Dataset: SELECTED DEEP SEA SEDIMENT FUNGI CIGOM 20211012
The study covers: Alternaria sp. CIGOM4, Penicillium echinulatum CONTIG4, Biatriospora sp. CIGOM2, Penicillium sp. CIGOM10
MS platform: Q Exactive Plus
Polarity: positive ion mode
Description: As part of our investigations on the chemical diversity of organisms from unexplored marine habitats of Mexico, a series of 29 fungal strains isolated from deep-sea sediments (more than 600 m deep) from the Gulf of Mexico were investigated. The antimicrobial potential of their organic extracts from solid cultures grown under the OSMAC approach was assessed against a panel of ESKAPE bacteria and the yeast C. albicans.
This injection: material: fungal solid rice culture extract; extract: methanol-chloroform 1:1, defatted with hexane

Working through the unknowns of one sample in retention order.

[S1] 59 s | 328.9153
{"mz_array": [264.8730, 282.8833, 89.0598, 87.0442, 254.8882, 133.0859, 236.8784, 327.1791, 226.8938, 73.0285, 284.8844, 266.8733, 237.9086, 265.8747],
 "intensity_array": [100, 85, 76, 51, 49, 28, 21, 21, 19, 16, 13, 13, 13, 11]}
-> Likely inorganic or metal-containing ion.

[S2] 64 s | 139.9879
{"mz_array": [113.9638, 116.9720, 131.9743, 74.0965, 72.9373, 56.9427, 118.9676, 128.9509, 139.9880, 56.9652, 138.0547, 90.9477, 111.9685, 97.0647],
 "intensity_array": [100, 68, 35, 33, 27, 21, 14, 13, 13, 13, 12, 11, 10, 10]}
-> Likely inorganic or metal-containing ion.

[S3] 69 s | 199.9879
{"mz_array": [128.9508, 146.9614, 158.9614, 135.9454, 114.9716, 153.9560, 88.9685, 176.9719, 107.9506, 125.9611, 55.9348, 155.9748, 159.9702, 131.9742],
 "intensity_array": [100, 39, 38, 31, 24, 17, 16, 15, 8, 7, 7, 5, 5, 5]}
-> Likely inorganic or metal-containing ion.

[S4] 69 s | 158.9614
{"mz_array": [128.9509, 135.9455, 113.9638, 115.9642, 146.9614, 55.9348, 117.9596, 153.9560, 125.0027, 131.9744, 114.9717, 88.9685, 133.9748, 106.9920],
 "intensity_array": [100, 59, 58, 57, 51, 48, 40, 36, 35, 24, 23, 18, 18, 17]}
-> Likely inorganic or metal-containing ion.

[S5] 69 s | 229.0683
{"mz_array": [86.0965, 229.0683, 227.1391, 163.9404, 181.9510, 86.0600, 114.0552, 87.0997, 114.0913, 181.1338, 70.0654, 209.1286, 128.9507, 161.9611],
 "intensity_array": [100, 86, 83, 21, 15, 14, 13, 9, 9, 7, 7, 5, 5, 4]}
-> By mass alone: 86.0600 C4H8NO+, 70.0654 C4H8N+.

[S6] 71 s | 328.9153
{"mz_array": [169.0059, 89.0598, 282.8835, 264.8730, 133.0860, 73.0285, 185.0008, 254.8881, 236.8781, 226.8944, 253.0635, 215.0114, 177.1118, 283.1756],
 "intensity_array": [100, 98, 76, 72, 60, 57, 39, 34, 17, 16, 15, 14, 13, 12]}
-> Likely inorganic or metal-containing ion.

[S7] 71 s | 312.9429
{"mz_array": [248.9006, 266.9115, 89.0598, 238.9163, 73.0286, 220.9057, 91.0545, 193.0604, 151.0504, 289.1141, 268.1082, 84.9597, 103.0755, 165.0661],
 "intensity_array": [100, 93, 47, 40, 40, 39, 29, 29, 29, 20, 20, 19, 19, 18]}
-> Likely inorganic or metal-containing ion.

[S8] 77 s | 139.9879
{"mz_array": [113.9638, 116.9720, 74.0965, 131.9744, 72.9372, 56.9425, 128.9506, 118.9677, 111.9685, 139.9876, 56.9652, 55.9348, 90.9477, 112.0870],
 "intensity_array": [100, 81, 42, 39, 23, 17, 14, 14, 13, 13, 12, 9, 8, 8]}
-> Likely inorganic or metal-containing ion.

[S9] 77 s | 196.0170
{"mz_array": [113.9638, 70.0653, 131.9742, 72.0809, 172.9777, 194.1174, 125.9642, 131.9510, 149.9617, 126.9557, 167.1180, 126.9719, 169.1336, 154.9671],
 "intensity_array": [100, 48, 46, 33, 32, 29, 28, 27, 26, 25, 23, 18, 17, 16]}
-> Likely inorganic or metal-containing ion.

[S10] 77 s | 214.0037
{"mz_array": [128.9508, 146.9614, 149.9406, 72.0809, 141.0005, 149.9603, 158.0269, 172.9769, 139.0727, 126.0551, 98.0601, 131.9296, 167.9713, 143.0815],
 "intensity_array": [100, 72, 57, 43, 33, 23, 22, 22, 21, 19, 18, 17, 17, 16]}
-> Likely inorganic or metal-containing ion.

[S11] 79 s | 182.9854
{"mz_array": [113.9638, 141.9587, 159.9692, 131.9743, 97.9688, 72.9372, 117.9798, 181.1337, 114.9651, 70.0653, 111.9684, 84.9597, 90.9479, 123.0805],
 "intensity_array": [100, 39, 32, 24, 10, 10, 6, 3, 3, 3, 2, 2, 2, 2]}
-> Likely inorganic or metal-containing ion.

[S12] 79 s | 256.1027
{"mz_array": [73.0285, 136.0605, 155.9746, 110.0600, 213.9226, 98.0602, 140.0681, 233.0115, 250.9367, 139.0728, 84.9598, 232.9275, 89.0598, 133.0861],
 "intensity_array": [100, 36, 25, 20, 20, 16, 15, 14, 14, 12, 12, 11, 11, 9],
 "annotation": ["C3H5O2+", "", "", "", "", "", "", "", "", "", "", "", "C4H9O2+", "C6H13O3+"]}
-> Ion formula probably C8H18NO8+.

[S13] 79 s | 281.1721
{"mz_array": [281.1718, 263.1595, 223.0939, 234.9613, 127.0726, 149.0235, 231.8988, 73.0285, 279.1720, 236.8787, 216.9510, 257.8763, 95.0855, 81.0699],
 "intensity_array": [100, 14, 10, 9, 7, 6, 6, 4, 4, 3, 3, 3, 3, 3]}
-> Ion formula probably C14H26NaO4+. The call may need more than this one scan.

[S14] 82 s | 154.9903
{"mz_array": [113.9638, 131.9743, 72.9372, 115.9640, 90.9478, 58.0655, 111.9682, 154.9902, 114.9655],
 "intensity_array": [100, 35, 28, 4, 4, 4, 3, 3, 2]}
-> Likely inorganic or metal-containing ion.

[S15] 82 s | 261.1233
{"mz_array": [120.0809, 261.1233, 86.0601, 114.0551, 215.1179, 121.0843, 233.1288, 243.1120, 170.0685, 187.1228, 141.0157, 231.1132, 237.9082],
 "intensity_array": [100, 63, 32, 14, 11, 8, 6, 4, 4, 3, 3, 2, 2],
 "annotation": ["C8H10N+", "C14H17N2O3+ precursor", "C4H8NO+", "C5H8NO2+", "C13H15N2O+ (CH2O2 lost)", "", "C13H17N2O2+ (CO lost)", "", "", "", "", "", ""]}
-> Likely cyclo(-L-Phe-D-6-Hyp), O=C1C(Cc2ccccc2)N=C(O)C2(O)CCCN12 or a close isomer (C14H16N2O3, [M+H]+). Class: Carboxylic acids and derivatives.
Chance of each structure for C14H16N2O3 [M+H]+: cyclo(Phe-4-Hyp), O=C1C(Cc2ccccc2)N=C(O)C2CC(O)CN12 (0.30); cyclo(-L-Phe-D-6-Hyp), O=C1C(Cc2ccccc2)N=C(O)C2(O)CCCN12 (0.22); O=C1NC(Cc2ccccc2)C(=O)N2CCC(O)C12 (0.08); 3S-hydroxylcyclo(S-Pro-S-Phe), O=C1NC(Cc2ccccc2)C(=O)N2C(O)CCC12 (0.06); something else (0.34)

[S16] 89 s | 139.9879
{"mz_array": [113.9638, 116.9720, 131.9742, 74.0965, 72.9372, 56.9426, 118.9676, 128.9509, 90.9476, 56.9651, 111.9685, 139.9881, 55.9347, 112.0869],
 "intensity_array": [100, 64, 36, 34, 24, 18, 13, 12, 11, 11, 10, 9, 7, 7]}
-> Likely inorganic or metal-containing ion.

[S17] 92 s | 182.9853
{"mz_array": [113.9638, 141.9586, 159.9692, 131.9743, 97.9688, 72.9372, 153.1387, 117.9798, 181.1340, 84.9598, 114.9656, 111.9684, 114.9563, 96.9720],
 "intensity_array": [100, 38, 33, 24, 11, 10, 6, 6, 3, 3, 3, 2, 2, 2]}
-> Likely inorganic or metal-containing ion.

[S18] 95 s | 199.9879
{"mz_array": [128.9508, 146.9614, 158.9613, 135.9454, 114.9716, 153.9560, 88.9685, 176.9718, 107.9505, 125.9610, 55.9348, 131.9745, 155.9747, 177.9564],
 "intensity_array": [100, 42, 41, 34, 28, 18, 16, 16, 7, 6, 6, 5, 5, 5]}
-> Likely inorganic or metal-containing ion.

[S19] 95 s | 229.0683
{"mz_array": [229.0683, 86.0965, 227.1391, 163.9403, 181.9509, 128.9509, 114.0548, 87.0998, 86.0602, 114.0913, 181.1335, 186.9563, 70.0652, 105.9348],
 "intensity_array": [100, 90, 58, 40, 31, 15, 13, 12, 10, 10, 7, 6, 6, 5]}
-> By mass alone: 86.0602 C4H8NO+, 70.0652 C4H8N+.

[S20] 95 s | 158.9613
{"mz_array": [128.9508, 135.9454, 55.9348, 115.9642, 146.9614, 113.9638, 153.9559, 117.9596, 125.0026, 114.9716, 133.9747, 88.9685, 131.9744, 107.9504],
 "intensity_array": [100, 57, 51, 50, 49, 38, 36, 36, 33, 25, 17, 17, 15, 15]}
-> Likely inorganic or metal-containing ion.

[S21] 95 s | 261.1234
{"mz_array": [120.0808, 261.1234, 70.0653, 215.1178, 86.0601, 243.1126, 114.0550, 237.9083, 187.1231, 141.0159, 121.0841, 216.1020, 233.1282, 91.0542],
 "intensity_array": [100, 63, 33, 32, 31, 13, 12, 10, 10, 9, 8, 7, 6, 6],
 "annotation": ["C8H10N+", "C14H17N2O3+ precursor", "C4H8N+", "C13H15N2O+ (CH2O2 lost)", "C4H8NO+", "C14H15N2O2+ (H2O lost)", "C5H8NO2+", "", "C12H15N2+ (C2H2O3 lost)", "", "", "C13H14NO2+ (CH3NO lost)", "C13H17N2O2+ (CO lost)", "C7H7+"]}
-> Likely cyclo(-L-Phe-D-6-Hyp), O=C1C(Cc2ccccc2)N=C(O)C2(O)CCCN12 or a close isomer (C14H16N2O3, [M+H]+). Class: Carboxylic acids and derivatives.
Chance of each structure for C14H16N2O3 [M+H]+: cyclo(-L-Phe-D-6-Hyp), O=C1C(Cc2ccccc2)N=C(O)C2(O)CCCN12 (0.19); cyclo(Phe-4-Hyp), O=C1C(Cc2ccccc2)N=C(O)C2CC(O)CN12 (0.04); 3S-hydroxylcyclo(S-Pro-S-Phe), O=C1NC(Cc2ccccc2)C(=O)N2C(O)CCC12 (0.03); something else (0.74)

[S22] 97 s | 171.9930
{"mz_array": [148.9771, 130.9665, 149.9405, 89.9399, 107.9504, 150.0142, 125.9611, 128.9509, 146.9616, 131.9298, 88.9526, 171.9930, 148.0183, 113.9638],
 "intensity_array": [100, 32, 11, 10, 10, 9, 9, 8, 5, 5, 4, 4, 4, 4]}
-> Likely inorganic or metal-containing ion.

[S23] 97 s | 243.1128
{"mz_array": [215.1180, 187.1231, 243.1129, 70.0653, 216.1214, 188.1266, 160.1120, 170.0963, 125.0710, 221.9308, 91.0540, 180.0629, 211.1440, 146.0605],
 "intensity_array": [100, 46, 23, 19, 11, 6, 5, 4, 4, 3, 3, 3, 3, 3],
 "annotation": ["C13H15N2O+ (CO lost)", "C12H15N2+ (C2O2 lost)", "C14H15N2O2+ precursor", "C4H8N+", "", "", "C11H14N+ (C3HNO2 lost)", "C12H12N+ (C2H3NO2 lost)", "", "", "", "", "", ""]}
-> Ion C14H15N2O2+, likely [M+H]+ of C14H14N2O2; structure open.
Chance of each structure: O=C1NC(=Cc2ccccc2)C(=O)N2CCCC12 as [M+H]+ (0.41); cyclo(-L-Phe-D-6-Hyp), O=C1C(Cc2ccccc2)N=C(O)C2(O)CCCN12 as [M+H-H2O]+ (0.10); O=C1NC(C(O)c2ccccc2)C(=O)N2CCCC12 as [M+H-H2O]+ (0.06); Penicillatide B, O=C1NC(O)(Cc2ccccc2)C(=O)N2CCCC12 as [M+H-H2O]+ (0.04); something else (0.39)

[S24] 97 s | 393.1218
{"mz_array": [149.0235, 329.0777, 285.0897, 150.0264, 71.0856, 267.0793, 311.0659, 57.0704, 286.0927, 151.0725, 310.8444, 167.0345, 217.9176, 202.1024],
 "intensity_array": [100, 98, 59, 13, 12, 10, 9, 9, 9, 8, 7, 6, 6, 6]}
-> By mass alone: 71.0856 C5H11+, 57.0704 C4H9+.

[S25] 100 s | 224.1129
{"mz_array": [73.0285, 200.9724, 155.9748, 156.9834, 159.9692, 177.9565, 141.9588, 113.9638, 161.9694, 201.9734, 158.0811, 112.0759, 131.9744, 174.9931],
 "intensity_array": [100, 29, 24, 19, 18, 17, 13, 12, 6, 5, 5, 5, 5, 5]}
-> Ion C8H18NO6+, likely [M+NH4]+ of C8H14O6; structure open. Much of the strong signal is not assigned to this ion.

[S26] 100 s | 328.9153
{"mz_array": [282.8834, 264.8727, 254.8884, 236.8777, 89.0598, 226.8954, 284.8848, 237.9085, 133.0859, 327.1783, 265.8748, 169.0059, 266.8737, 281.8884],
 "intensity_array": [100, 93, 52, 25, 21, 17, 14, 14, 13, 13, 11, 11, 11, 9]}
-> Likely inorganic or metal-containing ion.

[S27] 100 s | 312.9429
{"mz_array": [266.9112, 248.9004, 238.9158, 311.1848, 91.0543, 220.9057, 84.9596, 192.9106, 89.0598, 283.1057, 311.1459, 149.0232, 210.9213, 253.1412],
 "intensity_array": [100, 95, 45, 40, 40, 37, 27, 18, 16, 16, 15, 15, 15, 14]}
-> Likely inorganic or metal-containing ion.

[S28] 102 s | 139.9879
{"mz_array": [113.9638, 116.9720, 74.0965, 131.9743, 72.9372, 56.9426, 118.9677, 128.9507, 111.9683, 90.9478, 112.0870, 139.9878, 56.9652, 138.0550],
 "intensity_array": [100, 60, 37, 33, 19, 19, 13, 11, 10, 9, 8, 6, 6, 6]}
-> Likely inorganic or metal-containing ion.

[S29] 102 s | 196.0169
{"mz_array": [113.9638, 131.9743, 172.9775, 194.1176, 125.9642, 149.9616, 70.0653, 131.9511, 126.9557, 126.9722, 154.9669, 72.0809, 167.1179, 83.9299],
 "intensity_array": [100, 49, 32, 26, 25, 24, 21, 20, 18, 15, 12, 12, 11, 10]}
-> Likely inorganic or metal-containing ion.
